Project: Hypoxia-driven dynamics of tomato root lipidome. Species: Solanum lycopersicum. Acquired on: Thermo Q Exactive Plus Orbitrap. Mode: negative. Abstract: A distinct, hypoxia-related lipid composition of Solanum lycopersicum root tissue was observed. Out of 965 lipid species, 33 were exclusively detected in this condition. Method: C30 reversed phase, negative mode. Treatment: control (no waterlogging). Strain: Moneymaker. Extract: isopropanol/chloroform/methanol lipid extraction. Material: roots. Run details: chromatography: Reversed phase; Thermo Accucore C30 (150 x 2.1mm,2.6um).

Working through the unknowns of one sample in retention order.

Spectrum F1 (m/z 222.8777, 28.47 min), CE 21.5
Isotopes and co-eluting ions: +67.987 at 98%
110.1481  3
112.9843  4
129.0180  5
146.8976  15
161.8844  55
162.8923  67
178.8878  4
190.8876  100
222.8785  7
Reads as inorganic or metal-containing ion. Estimated probability 0.80.

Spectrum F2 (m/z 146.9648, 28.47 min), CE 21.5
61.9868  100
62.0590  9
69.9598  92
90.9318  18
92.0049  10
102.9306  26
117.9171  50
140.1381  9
Reads as inorganic or metal-containing ion. Estimated probability 0.80. The spectrum may be mixed.

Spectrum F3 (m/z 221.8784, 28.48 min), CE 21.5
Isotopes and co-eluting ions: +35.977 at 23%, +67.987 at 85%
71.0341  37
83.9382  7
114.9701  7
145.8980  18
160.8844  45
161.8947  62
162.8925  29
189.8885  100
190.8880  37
Reads as inorganic or metal-containing ion. Estimated probability 0.80.

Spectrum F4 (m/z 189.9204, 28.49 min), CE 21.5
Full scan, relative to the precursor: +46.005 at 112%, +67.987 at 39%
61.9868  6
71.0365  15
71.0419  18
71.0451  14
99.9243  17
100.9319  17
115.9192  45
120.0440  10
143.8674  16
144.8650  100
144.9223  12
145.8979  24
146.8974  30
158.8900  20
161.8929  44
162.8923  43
Reads as inorganic or metal-containing ion. Estimated probability 0.80.

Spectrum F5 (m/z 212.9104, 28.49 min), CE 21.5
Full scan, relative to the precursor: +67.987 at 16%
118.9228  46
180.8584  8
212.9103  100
Reads as inorganic or metal-containing ion. Estimated probability 0.80.

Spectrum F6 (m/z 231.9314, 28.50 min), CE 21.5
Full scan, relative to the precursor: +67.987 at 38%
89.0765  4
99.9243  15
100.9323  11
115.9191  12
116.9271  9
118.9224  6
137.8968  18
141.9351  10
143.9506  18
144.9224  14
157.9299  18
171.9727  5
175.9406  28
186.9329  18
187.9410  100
Reads as inorganic or metal-containing ion. Estimated probability 0.80.

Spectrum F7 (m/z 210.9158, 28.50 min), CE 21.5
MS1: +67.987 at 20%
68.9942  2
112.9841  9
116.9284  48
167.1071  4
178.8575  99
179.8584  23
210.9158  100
Reads as inorganic or metal-containing ion. Estimated probability 0.80.

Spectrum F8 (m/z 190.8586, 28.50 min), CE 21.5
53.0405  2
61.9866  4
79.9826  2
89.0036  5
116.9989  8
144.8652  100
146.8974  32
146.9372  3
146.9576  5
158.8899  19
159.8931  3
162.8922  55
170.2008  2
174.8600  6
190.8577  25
Reads as inorganic or metal-containing ion. Estimated probability 0.80. The spectrum may be mixed.
